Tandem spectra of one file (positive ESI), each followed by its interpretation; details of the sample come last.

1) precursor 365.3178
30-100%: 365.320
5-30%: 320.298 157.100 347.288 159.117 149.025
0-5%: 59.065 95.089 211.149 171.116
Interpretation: Neutral losses: CH3NO to 320.298. Low-mass fragments fit 171.116 C13H15+, 159.117 C12H15+. RT = 317 s

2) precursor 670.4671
30-100%: 653.440 [C40H61O7+] 670.467 [C40H64NO7+ precursor]
5-30%: 119.086 [C9H11+] 533.372 519.364
0-5%: 385.295 413.326
Interpretation: C40H64NO7+; most likely C40H60O7 as [M+NH4]+. No structure assigned. RT = 327 s.
Possible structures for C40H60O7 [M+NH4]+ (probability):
- CCCCCCCCCCCCCCCCCC(=O)OCC(O)C1OC(c2ccc(C)cc2)OC2COC(c3ccc(C)cc3)OC21: 0.30
- CCCCCCCCCCCCCCCCCC(=O)OCC(O)C1OC(c2ccc(C)c(C)c2)OC2COC(c3ccccc3)OC21 (in silico): 0.03
- CCCCCCCCCCCCCCCC(=O)OCC(O)C1OC(c2ccc(CC)cc2)OC2COC(c3ccc(CC)cc3)OC21 (in silico): 0.03
- not listed: 0.64

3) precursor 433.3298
30-100%: 433.331 [C27H45O4+ precursor] 149.024 [C8H5O3+]
5-30%: 289.179 [C18H25O3+] 71.088 275.164 [C17H23O3+] 85.103 141.162 127.149 57.075
0-5%: 345.299 [C20H41O4+]
Interpretation: C27H45O4+; most likely C27H44O4 as [M+H]+. No structure assigned. Likely class: Benzene and substituted derivatives. This scan alone may not settle the call. RT = 309 s

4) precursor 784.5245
30-100%: 784.524 [C48H70N3O6+ precursor] 219.174 [C15H23O+]
5-30%: 599.504
0-5%: 184.074 728.458 741.440
Interpretation: C48H70N3O6+; most likely C48H69N3O6 as [M+H]+. No structure assigned. RT = 341 s.
Possible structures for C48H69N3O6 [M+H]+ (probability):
- Irganox 3114, CC(C)(C)c1cc(Cn2c(=O)n(Cc3cc(C(C)(C)C)c(O)c(C(C)(C)C)c3)c(=O)n(Cc3cc(C(C)(C)C)c(O)c(C(C)(C)C)c3)c2=O)cc(C(C)(C)C)c1O: 0.30
- not listed: 0.70

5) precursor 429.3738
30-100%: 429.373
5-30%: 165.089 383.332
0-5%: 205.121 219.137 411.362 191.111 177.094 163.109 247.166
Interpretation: Ion formula C29H49O2+; adduct and structure open. This scan alone may not settle the call. RT = 324 s

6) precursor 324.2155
30-100%: 324.217 [C18H30NO4+ precursor] 279.158 [C16H23O4+] 149.022 [C8H5O3+]
5-30%: 205.085 279.097
0-5%: 86.097 [C5H12N+] 307.185 121.031 241.196 289.199
Interpretation: Ion formula C18H30NO4+; adduct and structure open. This scan alone may not settle the call. RT = 299 s

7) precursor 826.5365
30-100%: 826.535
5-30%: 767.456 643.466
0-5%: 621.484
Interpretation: Tentative composition C46H78NNaO8P+. RT = 346 s

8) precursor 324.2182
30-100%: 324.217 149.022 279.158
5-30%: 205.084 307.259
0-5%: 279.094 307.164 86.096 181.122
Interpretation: Tentative composition C18H30NO4+. This scan alone may not settle the call. RT = 322 s

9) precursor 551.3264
30-100%: 551.329 [C34H48O4P+ precursor] 439.204 [C26H32O4P+] 495.266 [C30H40O4P+]
5-30%: 383.140 [C22H24O4P+] 327.078 [C18H16O4P+]
Interpretation: Tentatively bis(2,4-ditert-butylphenyl) phenyl phosphate, CC(C)(C)c1ccc(OP(=O)(Oc2ccccc2)Oc2ccc(C(C)(C)C)cc2C(C)(C)C)c(C(C)(C)C)c1 (C34H47O4P, [M+H]+). Likely class: Organic phosphoric acids and derivatives. RT = 339 s.
Possible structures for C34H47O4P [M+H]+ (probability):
- bis(2,4-ditert-butylphenyl) phenyl phosphate, CC(C)(C)c1ccc(OP(=O)(Oc2ccccc2)Oc2ccc(C(C)(C)C)cc2C(C)(C)C)c(C(C)(C)C)c1: 0.55
- not listed: 0.45

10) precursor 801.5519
30-100%: 219.174 [C15H23O+] 801.551 [C48H73N4O6+ precursor] 784.525 [C48H70N3O6+]
5-30%: 728.463 [C44H62N3O6+] 203.143 [C14H19O+] 220.145 [C12H18N3O+]
0-5%: 798.996 672.401 566.354 616.338
Interpretation: Tentatively Irganox 3114, CC(C)(C)c1cc(Cn2c(=O)n(Cc3cc(C(C)(C)C)c(O)c(C(C)(C)C)c3)c(=O)n(Cc3cc(C(C)(C)C)c(O)c(C(C)(C)C)c3)c2=O)cc(C(C)(C)C)c1O (C48H69N3O6, [M+NH4]+). Likely class: Benzene and substituted derivatives. RT = 341 s.
Possible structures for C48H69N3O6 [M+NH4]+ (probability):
- Irganox 3114, CC(C)(C)c1cc(Cn2c(=O)n(Cc3cc(C(C)(C)C)c(O)c(C(C)(C)C)c3)c(=O)n(Cc3cc(C(C)(C)C)c(O)c(C(C)(C)C)c3)c2=O)cc(C(C)(C)C)c1O: 0.66
- not listed: 0.34

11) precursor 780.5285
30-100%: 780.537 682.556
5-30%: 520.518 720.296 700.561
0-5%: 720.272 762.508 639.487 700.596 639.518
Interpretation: Neutral losses: HPO3 to 700.561, H3PO4 to 682.556. RT = 301 s

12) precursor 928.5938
30-100%: 651.533 928.589 [C49H87NO13P+ precursor]
5-30%: 911.560 [C49H84O13P+]
Interpretation: A weak lead: PI 40:6, C49H83O13P, [M+NH4]+. RT = 347 s

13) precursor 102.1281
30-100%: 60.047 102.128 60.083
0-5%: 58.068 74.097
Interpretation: Tentative composition C6H16N+. RT = 309 s

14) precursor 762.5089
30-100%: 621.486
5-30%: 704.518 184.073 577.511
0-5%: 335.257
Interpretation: Ion formula C43H73NO8P+; adduct and structure open. RT = 340 s

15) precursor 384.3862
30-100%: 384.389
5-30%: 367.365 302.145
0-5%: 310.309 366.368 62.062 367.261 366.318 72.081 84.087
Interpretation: Low-mass fragments fit 72.081 C4H10N+. RT = 315 s

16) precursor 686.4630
30-100%: 391.284 [C24H39O4+] 279.158 [C16H23O4+]
5-30%: 149.023 [C8H5O3+] 686.469 [C40H64NO8+ precursor] 205.087 [C12H13O3+] 545.461 408.310 [C24H42NO4+]
0-5%: 167.034 [C8H7O4+] 669.466 261.146
Interpretation: Tentative composition C40H64NO8+. Another ion of the same compound would help confirm this. RT = 335 s

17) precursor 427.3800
30-100%: 427.379 [C26H51O4+ precursor] 185.117 [C10H17O3+]
5-30%: 410.408 139.112 [C9H15O+] 315.259 97.102 [C7H13+]
0-5%: 409.390 71.087 315.243 105.029
Interpretation: C26H51O4+; most likely C26H50O4 as [M+H]+. No structure assigned. Likely class: Fatty Acyls. This scan alone may not settle the call. RT = 337 s.
Possible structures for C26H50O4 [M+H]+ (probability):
- Dioctyl sebacate, CCCCCCCCOC(=O)CCCCCCCCC(=O)OCCCCCCCC: 0.29
- bis (2ethylhexyl) sebacate, CCCCC(CC)COC(=O)CCCCCCCCC(=O)OCC(CC)CCCC: 0.11
- bis(2-ethylhexyl) 2-methylnonanedioate, CCCCC(CC)COC(=O)CCCCCCC(C)C(=O)OCC(CC)CCCC: 0.05
- 10-O-(2-ethylhexyl) 1-O-octyl decanedioate, CCCCCCCCOC(=O)CCCCCCCCC(=O)OCC(CC)CCCC: 0.04
- not listed: 0.51

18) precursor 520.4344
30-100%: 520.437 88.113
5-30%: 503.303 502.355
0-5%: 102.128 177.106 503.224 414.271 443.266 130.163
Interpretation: Low-mass fragments fit 102.128 C6H16N+, 88.113 C5H14N+. RT = 308 s

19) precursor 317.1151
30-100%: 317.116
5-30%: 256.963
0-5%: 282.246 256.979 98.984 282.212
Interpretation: Tentative composition C16H22KO4+. Another ion of the same compound would help confirm this. RT = 307 s

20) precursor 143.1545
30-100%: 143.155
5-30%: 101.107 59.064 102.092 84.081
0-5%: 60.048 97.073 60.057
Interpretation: C8H19N2+; most likely C8H18N2 as [M+H]+. No structure assigned. RT = 334 s

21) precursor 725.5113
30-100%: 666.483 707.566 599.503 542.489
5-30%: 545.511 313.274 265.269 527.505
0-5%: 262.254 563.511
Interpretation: C41H74O8P+; most likely C41H73O8P as [M+H]+. No structure assigned. RT = 351 s

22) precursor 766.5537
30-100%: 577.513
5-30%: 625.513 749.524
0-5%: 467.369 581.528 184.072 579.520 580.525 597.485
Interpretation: Tentative composition C40H81NO10P+. RT = 353 s

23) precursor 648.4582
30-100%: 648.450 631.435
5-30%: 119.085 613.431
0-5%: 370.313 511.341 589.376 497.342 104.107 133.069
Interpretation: Neutral losses: NH3 to 631.435. Low-mass fragments fit 119.085 C9H11+. RT = 325 s

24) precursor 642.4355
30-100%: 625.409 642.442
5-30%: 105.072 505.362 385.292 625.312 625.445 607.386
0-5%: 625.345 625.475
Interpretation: Tentative composition C37H61N3O4P+. This scan alone may not settle the call. RT = 303 s

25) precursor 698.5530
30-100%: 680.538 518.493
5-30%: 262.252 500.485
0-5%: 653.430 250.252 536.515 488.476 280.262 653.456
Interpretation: Ion formula C40H76NO8+; adduct and structure open. This scan alone may not settle the call. RT = 340 s

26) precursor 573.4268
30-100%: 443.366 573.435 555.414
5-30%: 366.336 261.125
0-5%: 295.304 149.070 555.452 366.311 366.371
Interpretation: Formula candidates: C34H57N2O5+ (score 0.60, explains 89%). The first would be C34H56N2O5 as [M+H]+. If C34H57N2O5+: fragments: 555.414 C34H55N2O4+, 366.336 C23H44NO2+, 261.125 C14H17N2O3+. RT = 303 s

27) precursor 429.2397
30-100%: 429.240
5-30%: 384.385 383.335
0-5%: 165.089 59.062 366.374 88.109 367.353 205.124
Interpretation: Tentative composition C24H38KO4+. Another ion of the same compound would help confirm this. RT = 312 s

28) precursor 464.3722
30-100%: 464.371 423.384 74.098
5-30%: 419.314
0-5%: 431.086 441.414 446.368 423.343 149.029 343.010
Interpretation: Tentative composition C28H50NO4+. This scan alone may not settle the call. RT = 300 s

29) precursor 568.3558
30-100%: 551.328 [C34H48O4P+] 439.203 [C26H32O4P+] 495.265 [C30H40O4P+]
5-30%: 568.353 [C34H51NO4P+ precursor] 383.139 [C22H24O4P+] 327.079 [C18H16O4P+]
Interpretation: C34H51NO4P+; most likely C34H47O4P as [M+NH4]+. No structure assigned. RT = 340 s.
Possible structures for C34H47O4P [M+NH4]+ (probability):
- bis(2,4-ditert-butylphenyl) phenyl phosphate, CC(C)(C)c1ccc(OP(=O)(Oc2ccccc2)Oc2ccc(C(C)(C)C)cc2C(C)(C)C)c(C(C)(C)C)c1: 0.22
- CC(C)(C)c1ccc(OP(=O)(Oc2ccc(C(C)(C)C)cc2)Oc2ccc(C(C)(C)C)cc2C(C)(C)C)cc1 (in silico): 0.12
- not listed: 0.66

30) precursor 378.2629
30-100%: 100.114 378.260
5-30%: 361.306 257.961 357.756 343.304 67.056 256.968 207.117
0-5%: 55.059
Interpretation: Tentative composition C22H36NO4+. This scan alone may not settle the call. RT = 317 s

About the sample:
Sample origin: Mus musculus
Sample metadata: material: sciatic nerve; treatment: high-fat diet; strain: C57BL/6; time: 24 weeks of age
Study: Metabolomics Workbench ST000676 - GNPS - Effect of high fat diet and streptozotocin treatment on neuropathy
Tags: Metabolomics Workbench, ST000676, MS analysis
